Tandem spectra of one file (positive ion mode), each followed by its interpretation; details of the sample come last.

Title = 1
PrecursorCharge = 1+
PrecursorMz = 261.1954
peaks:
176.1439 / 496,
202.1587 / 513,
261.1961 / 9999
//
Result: Tentative composition C16H25N2O+. Confidence 0.74. It comes off at 8.7 min.
Possible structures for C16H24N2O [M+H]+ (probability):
N-[2-(4-benzylpiperidin-1-yl)ethyl]acetamide, CC(=O)NCCN1CCC(Cc2ccccc2)CC1, p=0.10
none of these, p=0.90
Peak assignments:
176.1439 C12H18N+
202.1587 C14H20N+
261.1961 C16H25N2O+ (precursor)

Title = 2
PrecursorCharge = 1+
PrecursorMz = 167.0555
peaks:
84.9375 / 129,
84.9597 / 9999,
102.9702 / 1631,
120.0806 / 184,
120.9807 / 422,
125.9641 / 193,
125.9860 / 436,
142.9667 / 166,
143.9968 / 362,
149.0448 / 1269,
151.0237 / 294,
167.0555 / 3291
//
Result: Tentative composition C6H7N4O2+. This scan alone may not settle the call. Some main peaks are unassigned, so the spectrum may be mixed. It comes off at 2.9 min.

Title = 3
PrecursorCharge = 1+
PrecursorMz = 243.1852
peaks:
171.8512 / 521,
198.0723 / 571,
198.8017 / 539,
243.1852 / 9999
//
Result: Tentative composition C16H23N2+. This ion alone may not settle the call. It comes off at 8.0 min.

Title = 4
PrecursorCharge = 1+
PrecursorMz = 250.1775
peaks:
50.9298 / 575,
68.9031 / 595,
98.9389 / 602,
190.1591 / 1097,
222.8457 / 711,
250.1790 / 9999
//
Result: Tentative composition C13H25NNaO2+. This ion alone may not settle the call. It comes off at 8.1 min.

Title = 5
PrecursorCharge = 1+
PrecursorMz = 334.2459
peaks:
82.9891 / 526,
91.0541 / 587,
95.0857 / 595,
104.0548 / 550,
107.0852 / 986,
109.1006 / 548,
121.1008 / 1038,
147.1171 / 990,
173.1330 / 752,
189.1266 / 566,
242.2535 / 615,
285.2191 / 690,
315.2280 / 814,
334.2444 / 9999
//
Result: Tentative composition C21H33O3+. What was isolated is the M+1 isotope of that ion. Confidence 0.64. It comes off at 4.1 min.

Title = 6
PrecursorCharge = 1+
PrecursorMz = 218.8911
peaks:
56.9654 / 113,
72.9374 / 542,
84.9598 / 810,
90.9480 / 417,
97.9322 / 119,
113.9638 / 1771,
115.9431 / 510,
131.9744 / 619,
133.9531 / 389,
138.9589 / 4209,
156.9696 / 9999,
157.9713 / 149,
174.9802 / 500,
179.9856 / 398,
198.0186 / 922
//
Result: Likely inorganic or metal-containing ion. Confidence 0.80. It comes off at 12.1 min.

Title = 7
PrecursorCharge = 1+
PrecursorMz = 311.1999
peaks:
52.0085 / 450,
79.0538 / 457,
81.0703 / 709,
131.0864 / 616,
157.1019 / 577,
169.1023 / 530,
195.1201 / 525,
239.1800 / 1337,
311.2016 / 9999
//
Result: Tentative composition C21H27O2+. Confidence 0.77. It comes off at 3.0 min.
Possible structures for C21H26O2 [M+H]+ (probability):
C#CC1(O)CCC2C3CCc4c(C)cccc4C3C(O)CC21C, p=0.09
CC12CCC3C(C=CC4=CC(=O)C5CCCC43C5)C1CCC2=O, p=0.04
none of these, p=0.87
Peak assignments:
79.0538 C6H7+
81.0703 C6H9+
131.0864 C10H11+
157.1019 C12H13+
239.1800 C18H23+
311.2016 C21H27O2+ (precursor)

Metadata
Organism: Rattus norvegicus
MS platform: Q Exactive
Preparation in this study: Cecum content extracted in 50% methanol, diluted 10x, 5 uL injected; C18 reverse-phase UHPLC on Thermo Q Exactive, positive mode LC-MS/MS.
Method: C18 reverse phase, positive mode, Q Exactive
Extract: 50% MeOH
Setting: site MI
Material: cecum
Dataset: CMI - SEED - Cecum Metabolomics
